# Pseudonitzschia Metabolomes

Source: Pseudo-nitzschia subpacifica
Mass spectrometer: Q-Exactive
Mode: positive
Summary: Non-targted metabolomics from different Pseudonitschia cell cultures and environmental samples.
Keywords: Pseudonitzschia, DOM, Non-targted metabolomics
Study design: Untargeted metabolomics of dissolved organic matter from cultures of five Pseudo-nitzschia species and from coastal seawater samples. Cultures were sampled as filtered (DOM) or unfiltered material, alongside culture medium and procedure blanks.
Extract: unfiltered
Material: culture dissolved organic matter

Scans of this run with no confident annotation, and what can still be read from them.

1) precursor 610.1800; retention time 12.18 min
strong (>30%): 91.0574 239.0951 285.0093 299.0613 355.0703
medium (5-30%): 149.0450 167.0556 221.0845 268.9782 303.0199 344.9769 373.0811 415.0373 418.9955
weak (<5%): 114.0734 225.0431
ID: Likely siloxane background ion. (p = 0.95)

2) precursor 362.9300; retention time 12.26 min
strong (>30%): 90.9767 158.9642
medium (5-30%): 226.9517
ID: Probably not a sample metabolite as such: salt cluster ion, C2H9O10SNa6+. (p = 0.97)

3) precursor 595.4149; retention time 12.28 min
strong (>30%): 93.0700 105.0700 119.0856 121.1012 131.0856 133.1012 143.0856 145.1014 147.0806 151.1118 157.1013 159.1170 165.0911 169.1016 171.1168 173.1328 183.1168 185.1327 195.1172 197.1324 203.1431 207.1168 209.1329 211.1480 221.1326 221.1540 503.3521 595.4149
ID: Ranked ion formulas (unconfirmed): C41H55O3+ (100% of fragment height). If right, neutral C41H54O3, [M+H]+. Assuming C41H55O3+: assigned ions: 503.3521 C34H47O3+, 221.1540 C14H21O2+, 221.1326 C17H17+, 211.1480 C16H19+, 209.1329 C16H17+, 207.1168 C16H15+, 203.1431 C14H19O+, 197.1324 C15H17+, 195.1172 C15H15+, 185.1327 C14H17+, 183.1168 C14H15+, 173.1328 C13H17+, 171.1168 C13H15+, 169.1016 C13H13+, 165.0911 C10H13O2+, 159.1170 C12H15+, 157.1013 C12H13+, 151.1118 C10H15O+, 147.0806 C10H11O+, 145.1014 C11H13+, 143.0856 C11H11+, 133.1012 C10H13+, 131.0856 C10H11+, 121.1012 C9H13+, 119.0856 C9H11+, 105.0700 C8H9+, 93.0700 C7H9+. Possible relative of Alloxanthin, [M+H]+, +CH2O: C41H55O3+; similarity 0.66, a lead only.

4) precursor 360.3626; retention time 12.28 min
strong (>30%): 91.0543 [C7H7+] 360.3630 [precursor]
medium (5-30%): 268.3000 [C18H38N+ (C7H8 lost)]
ID: [M]+ of C25H46N: Cetalkonium, CCCCCCCCCCCCCCCC[N+](C)(C)Cc1ccccc1, or an isomer much like it. Likely class: Benzene and substituted derivatives. (p = 0.97).
Chance of each structure for C25H46N [M]+: Cetalkonium, CCCCCCCCCCCCCCCC[N+](C)(C)Cc1ccccc1 0.97; something else 0.03

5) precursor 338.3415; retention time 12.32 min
strong (>30%): 81.0701 [C6H9+] 83.0857 [C6H11+] 95.0856 [C7H11+] 97.1012 [C7H13+] 109.1013 [C8H13+] 111.1169 [C8H15+] 121.1012 [C9H13+] 135.1169 [C10H15+] 303.3042 [C22H39+ (H2O + NH3 lost)] 321.3152 [C22H41O+ (NH3 lost)] 338.3417 [precursor]
medium (5-30%): 85.1013 [C6H13+] 86.0602 [C4H8NO+] 93.0700 [C7H9+] 97.0649 [C6H9O+] 100.0757 [C5H10NO+] 107.0856 [C8H11+] 111.0805 [C7H11O+] 114.0914 [C6H12NO+] 123.1169 [C9H15+] 125.0962 [C8H13O+] 125.1325 [C9H17+] 128.1070 [C7H14NO+] 139.1117 [C9H15O+] 142.1228 [C8H16NO+] 149.1326 [C11H17+] 163.1483 [C12H19+] 177.1639 [C13H21+]
ID: Likely formula C22H43NO ([M+H]+, ion C22H44NO+). Likely class: Fatty Acyls. (p = 0.98)

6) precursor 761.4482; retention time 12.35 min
strong (>30%): 535.4339 [C31H60NaO5+]
medium (5-30%): 325.2351 [C17H34NaO4+] 551.2504 [C23H44NaO11S+] 761.4477 [precursor]
ID: Probably SQDG 28:0, C37H70O12S, as [M+Na]+. (p = 0.77)

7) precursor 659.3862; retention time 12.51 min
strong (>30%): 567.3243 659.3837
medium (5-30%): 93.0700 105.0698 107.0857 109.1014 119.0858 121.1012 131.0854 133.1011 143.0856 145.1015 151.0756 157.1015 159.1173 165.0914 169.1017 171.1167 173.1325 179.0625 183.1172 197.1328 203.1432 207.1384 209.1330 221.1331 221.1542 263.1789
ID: By mass alone: 173.1325 C13H17+, 171.1167 C13H15+, 169.1017 C13H13+, 165.0914 C10H13O2+, 159.1173 C12H15+, 157.1015 C12H13+, 151.0756 C9H11O2+, 145.1015 C11H13+, 143.0856 C11H11+, 133.1011 C10H13+, 131.0854 C10H11+, 121.1012 C9H13+, 119.0858 C9H11+, 109.1014 C8H13+, 107.0857 C8H11+, 105.0698 C8H9+, 93.0700 C7H9+. Ranked ion formulas (unconfirmed): C41H56O5P+ (100% of fragment height); C31H55N4O11+ (100% of fragment height).

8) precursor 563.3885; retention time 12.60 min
strong (>30%): 133.1012 [C10H13+] 157.1013 [C12H13+] 171.1170 [C13H15+] 173.1326 [C13H17+] 471.3257 [C33H43O2+ (C7H8 lost)]
medium (5-30%): 119.0856 [C9H11+] 121.1013 [C9H13+] 131.0856 [C10H11+] 143.0855 [C11H11+] 145.1013 [C11H13+] 147.0804 [C10H11O+] 151.0753 [C9H11O2+] 158.1090 [C12H14+•] 159.1172 [C12H15+] 165.0912 [C10H13O2+] 169.1012 [C13H13+] 183.1168 [C14H15+] 195.1171 [C15H15+] 197.1322 [C15H17+] 199.1484 [C15H19+] 203.1434 [C14H19O+] 207.1380 [C13H19O2+] 209.1330 [C16H17+] 221.1327 [C17H17+] 221.1541 [C14H21O2+] 235.1482 [C18H19+] 263.1795 [C20H23+] 563.3878 [precursor]
ID: Likely formula C40H50O2 ([M+H]+, ion C40H51O2+). Likely class: Prenol lipids. (p = 0.80)

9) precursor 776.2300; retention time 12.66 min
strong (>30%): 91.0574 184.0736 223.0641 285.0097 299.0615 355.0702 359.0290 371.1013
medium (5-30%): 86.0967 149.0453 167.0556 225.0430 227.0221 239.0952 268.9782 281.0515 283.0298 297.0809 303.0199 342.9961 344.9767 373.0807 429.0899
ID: Likely siloxane background ion. (p = 0.95)

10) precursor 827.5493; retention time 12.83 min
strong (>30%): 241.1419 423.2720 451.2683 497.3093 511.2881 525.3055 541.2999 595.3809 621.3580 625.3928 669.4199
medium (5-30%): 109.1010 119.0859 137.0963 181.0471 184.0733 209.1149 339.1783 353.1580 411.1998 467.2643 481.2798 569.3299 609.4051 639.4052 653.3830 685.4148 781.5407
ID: By mass alone: 137.0963 C9H13O+, 119.0859 C9H11+, 109.1010 C8H13+.

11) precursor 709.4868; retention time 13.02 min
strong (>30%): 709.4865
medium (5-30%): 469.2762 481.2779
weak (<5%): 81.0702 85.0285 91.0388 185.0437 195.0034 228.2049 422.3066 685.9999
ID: By mass alone: 91.0388 C3H7O3+, 85.0285 C4H5O2+, 81.0702 C6H9+.

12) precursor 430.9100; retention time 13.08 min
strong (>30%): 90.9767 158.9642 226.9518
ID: Likely inorganic or metal-containing ion. (p = 0.80)

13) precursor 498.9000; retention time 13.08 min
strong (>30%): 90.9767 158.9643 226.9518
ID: Probably not a sample metabolite as such: salt cluster ion, C7H3O10F6Na6+. (p = 0.96)

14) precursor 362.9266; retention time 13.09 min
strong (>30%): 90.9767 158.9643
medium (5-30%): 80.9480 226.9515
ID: Probably not a sample metabolite as such: salt cluster ion, C5H5O10Na6+. (p = 0.94)

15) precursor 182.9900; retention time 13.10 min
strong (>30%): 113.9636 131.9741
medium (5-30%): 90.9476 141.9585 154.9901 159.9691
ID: Likely inorganic or metal-containing ion. (p = 0.80)

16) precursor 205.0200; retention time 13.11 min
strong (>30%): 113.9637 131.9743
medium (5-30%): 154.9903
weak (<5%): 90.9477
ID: Likely inorganic or metal-containing ion. (p = 0.80)

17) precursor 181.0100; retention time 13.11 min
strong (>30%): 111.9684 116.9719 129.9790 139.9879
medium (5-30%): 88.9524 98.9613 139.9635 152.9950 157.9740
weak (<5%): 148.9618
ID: Likely inorganic or metal-containing ion. (p = 0.80)

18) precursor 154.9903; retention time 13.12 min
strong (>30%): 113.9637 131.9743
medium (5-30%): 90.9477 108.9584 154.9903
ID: Likely inorganic or metal-containing ion. (p = 0.80)

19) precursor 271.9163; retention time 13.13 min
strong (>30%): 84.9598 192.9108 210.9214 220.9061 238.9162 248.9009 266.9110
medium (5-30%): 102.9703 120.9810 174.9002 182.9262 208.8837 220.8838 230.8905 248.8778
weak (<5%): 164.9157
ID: Likely inorganic or metal-containing ion. (p = 0.80)
